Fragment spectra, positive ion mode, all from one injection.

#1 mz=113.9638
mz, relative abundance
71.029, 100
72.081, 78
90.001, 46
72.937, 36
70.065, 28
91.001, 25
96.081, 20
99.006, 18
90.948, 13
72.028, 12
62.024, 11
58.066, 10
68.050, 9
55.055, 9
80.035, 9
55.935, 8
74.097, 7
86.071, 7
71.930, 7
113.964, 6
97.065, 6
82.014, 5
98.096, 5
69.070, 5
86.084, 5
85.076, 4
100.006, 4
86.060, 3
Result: Not annotated. Observed at 4.8 min.

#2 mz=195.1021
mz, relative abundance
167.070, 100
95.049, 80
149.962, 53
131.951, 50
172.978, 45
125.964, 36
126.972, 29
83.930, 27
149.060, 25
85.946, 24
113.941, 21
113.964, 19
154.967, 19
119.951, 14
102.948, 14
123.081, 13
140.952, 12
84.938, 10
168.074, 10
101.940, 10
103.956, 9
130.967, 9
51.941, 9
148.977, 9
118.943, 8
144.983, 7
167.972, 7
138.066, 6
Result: Main product ions: 167.070 C9H11O3+, 149.060 C9H9O2+, 123.081 C8H11O+, 95.049 C6H7O+. Ion C11H15O3+, likely [M+H]+ of C11H14O3; structure open. Much of the strong signal is not assigned to this ion. Observed at 4.8 min.

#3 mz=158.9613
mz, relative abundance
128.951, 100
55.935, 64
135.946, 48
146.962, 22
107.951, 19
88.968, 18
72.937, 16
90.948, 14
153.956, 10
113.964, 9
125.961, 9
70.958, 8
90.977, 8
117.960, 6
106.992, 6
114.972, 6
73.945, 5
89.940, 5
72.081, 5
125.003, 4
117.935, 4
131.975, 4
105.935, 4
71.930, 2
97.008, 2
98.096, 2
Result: Reads as inorganic or metal-containing ion. Estimated probability 0.80. Observed at 4.9 min.

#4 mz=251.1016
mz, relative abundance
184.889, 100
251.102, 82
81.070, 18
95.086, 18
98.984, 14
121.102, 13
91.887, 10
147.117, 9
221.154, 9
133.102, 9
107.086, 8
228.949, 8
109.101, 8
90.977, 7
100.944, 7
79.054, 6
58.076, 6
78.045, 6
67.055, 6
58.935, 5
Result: Low-mass fragments fit 121.102 C9H13+, 109.101 C8H13+, 107.086 C8H11+, 95.086 C7H11+, 81.070 C6H9+. Observed at 4.9 min.

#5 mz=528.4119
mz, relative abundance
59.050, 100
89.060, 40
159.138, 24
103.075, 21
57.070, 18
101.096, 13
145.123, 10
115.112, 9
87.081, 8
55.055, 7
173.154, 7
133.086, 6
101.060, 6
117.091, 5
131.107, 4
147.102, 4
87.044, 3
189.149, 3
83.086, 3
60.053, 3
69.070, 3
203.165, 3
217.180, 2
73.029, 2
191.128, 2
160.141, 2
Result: Ion C26H58NO9+, likely [M+NH4]+ of C26H54O9; structure open. Likely class: Organooxygen compounds. Estimated probability 0.81. Observed at 4.9 min.

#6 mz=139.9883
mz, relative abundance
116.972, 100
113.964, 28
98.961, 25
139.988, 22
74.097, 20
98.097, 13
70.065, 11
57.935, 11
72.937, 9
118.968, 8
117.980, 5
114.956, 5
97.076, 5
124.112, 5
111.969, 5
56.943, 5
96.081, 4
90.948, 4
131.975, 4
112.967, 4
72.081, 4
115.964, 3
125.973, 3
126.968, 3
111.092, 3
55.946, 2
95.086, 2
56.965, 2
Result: Reads as inorganic or metal-containing ion. Estimated probability 0.80. Observed at 4.9 min.

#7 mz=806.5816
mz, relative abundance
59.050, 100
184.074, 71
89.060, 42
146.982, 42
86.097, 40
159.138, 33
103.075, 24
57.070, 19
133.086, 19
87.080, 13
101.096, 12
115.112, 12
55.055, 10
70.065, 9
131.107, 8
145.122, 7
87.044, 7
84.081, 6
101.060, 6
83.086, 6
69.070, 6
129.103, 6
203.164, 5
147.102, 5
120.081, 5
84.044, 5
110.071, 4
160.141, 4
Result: Low-mass fragments fit 159.138 C9H19O2+, 103.075 C5H11O2+, 89.060 C4H9O2+, 86.097 C5H12N+, 59.050 C3H7O+. Possible markers: 89.060 (polyethylene glycol unit). Observed at 4.9 min.

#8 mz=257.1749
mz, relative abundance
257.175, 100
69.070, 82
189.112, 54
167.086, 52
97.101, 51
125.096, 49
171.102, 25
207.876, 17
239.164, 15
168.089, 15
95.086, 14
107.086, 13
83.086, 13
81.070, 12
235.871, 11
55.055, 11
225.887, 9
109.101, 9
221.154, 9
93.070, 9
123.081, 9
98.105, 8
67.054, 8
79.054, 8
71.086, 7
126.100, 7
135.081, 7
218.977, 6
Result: Ion C14H25O4+, likely [M+H]+ of C14H24O4; structure open. Estimated probability 0.83. Observed at 4.9 min.
Structure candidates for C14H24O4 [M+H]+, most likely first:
  1,7-dioxacyclohexadecane-8,16-dione, O=C1CCCCCCCC(=O)OCCCCCO1 (0.20)
  3,3-dimethyl-1,5-dioxacyclotetradecane-6,14-dione, CC1(C)COC(=O)CCCCCCCC(=O)OC1 (0.20)
  none of these (0.60)

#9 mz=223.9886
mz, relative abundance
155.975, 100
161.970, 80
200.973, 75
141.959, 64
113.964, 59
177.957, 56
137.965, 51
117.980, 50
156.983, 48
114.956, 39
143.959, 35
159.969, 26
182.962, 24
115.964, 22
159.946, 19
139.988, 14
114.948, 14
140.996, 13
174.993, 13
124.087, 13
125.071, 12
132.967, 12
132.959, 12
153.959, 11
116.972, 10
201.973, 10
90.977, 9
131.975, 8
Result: Reads as inorganic or metal-containing ion. Estimated probability 0.80. Observed at 4.9 min.

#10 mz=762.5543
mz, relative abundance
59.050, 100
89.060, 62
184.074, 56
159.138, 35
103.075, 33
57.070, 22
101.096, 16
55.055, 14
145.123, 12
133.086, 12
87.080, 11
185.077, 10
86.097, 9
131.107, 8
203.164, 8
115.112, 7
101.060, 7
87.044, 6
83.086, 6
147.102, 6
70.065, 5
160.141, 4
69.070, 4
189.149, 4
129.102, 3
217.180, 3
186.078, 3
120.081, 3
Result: Low-mass fragments fit 159.138 C9H19O2+, 103.075 C5H11O2+, 89.060 C4H9O2+, 59.050 C3H7O+, 57.070 C4H9+. Possible markers: 89.060 (polyethylene glycol unit). Observed at 5.0 min.

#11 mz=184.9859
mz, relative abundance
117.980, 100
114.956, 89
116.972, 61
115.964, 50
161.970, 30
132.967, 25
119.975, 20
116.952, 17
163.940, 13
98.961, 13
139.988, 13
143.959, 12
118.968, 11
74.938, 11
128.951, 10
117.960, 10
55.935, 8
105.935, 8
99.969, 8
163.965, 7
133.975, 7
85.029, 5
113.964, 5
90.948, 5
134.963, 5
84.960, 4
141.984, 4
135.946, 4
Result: Reads as inorganic or metal-containing ion. Estimated probability 0.80. Observed at 5.0 min.

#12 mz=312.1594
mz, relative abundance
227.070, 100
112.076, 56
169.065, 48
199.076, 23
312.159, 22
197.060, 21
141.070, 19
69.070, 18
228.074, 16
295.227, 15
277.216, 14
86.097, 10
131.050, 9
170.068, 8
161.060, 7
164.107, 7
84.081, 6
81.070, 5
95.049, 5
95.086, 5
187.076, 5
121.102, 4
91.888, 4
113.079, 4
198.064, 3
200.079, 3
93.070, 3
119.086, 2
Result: [M+H]+ of C19H21NO3, probably Piperettine, O=C(C=CC=CC=Cc1ccc2c(c1)OCO2)N1CCCCC1. Likely class: Benzodioxoles. Estimated probability 0.71. Observed at 5.0 min.
Structure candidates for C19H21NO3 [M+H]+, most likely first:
  Piperettine, O=C(C=CC=CC=Cc1ccc2c(c1)OCO2)N1CCCCC1 (0.71)
  none of these (0.29)

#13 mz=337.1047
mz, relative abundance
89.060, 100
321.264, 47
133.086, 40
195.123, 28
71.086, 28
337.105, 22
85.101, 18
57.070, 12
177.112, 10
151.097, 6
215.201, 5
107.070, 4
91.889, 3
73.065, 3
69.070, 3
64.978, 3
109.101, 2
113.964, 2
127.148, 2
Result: Tentative composition C18H18NaO5+. This ion alone may not settle the call. Estimated probability 0.85. Observed at 5.0 min.

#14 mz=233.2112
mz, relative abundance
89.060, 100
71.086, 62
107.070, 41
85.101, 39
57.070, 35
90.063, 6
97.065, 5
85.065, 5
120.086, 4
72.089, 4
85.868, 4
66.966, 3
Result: Peaks explained: 107.070 C4H11O3+, 85.101 C6H13+, 71.086 C5H11+. Tentatively 2-(2-nonoxyethoxy)ethanol, CCCCCCCCCOCCOCCO (C13H28O3, [M+H]+). Likely class: Organooxygen compounds. Estimated probability 0.57. Observed at 5.0 min.
Structure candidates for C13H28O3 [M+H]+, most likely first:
  2-(2-nonoxyethoxy)ethanol, CCCCCCCCCOCCOCCO (0.57)
  2-[2-(7-methyloctoxy)ethoxy]ethanol, CC(C)CCCCCCOCCOCCO (0.04)
  none of these (0.39)

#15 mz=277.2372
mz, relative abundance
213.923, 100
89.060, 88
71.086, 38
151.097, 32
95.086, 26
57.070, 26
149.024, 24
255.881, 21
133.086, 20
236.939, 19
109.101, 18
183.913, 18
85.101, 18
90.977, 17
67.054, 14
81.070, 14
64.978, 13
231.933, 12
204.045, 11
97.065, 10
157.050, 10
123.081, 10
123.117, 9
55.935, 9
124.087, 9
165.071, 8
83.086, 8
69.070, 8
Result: Peaks explained: 151.097 C6H15O4+, 109.101 C8H13+, 95.086 C7H11+, 85.101 C6H13+, 71.086 C5H11+, 57.070 C4H9+. Composition C15H33O4+; not identified further. Estimated probability 1.00. Observed at 5.0 min.

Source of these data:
Organism: Homo sapiens
Mass spectrometer: Q Exactive
Study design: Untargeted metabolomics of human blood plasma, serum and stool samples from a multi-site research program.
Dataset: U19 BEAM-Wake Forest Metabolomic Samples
